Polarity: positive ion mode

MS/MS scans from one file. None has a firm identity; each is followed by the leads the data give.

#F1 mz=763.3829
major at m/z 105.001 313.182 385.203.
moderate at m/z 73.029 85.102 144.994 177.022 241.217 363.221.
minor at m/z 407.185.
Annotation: By mass alone: 85.102 C6H13+, 73.029 C3H5O2+. Formula: undetermined. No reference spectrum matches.

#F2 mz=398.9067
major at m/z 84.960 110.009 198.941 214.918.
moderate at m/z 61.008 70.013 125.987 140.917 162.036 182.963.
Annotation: Reads as inorganic or metal-containing ion.

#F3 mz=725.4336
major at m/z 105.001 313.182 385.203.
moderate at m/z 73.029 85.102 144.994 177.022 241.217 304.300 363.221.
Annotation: By mass alone: 85.102 C6H13+, 73.029 C3H5O2+. Formula: undetermined. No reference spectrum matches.

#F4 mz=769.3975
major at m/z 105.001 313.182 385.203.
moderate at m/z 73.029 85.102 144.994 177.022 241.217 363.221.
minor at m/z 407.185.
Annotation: Possibly a dimer of the ion at 385.203. By mass alone: 85.102 C6H13+, 73.029 C3H5O2+. Formula: undetermined. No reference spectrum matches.

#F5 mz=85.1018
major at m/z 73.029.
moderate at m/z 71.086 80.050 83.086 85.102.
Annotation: Tentative composition C6H13+. Much of the strong signal is not assigned to this ion.

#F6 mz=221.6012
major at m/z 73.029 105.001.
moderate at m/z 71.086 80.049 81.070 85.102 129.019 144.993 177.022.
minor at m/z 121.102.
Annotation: Formula: undetermined. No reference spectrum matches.

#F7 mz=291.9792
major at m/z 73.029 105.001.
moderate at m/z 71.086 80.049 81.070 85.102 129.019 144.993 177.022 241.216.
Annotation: By mass alone: 85.102 C6H13+, 81.070 C6H9+, 80.049 C5H6N+, 73.029 C3H5O2+, 71.086 C5H11+. Formula: undetermined. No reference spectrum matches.

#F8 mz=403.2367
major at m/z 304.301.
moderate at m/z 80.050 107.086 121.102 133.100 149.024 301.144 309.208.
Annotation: By mass alone: 121.102 C9H13+, 107.086 C8H11+, 80.050 C5H6N+. Formula: undetermined. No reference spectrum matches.

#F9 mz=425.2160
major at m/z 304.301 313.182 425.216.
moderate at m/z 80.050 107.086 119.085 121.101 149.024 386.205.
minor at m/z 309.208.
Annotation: By mass alone: 121.101 C9H13+, 119.085 C9H11+, 107.086 C8H11+, 80.050 C5H6N+. Formula: undetermined. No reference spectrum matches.

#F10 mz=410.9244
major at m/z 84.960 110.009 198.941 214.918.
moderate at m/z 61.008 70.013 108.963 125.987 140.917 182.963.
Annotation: Reads as inorganic or metal-containing ion.

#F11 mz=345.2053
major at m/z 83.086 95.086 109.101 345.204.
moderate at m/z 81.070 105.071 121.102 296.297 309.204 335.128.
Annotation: [M+Na]+ of C19H30O4; a weak lead is Rapanone, CCCCCCCCCCCCCC1=C(O)C(=O)C=C(O)C1=O or something close to it.
Structure candidates for C19H30O4 [M+Na]+, most likely first: Rapanone, CCCCCCCCCCCCCC1=C(O)C(=O)C=C(O)C1=O, p=0.52 | not listed, p=0.48
Peak formulas, by exact mass: 345.204 precursor | 121.102 C9H13+ | 109.101 C8H13+ | 95.086 C7H11+ | 83.086 C6H11+ | 81.070 C6H9+

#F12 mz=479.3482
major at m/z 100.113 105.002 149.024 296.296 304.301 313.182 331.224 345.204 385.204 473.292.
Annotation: Tentative composition C27H47N2O5+.
Peak formulas, by exact mass: 331.224 C16H31N2O5+ | 304.301 C21H38N+ | 296.296 C19H38NO+ | 149.024 C8H5O3+ | 100.113 C6H14N+

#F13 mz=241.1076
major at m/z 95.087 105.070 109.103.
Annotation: Tentative composition C12H17O5+.
Peak formulas, by exact mass: 109.103 C8H13+ | 105.070 C8H9+ | 95.087 C7H11+

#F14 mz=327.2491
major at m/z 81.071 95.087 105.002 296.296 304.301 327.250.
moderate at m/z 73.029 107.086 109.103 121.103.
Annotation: By mass alone: 109.103 C8H13+, 107.086 C8H11+, 95.087 C7H11+, 81.071 C6H9+, 73.029 C3H5O2+. Formula: undetermined. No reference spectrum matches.

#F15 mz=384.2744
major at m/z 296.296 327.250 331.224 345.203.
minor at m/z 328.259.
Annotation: Tentative composition C21H38NO5+.
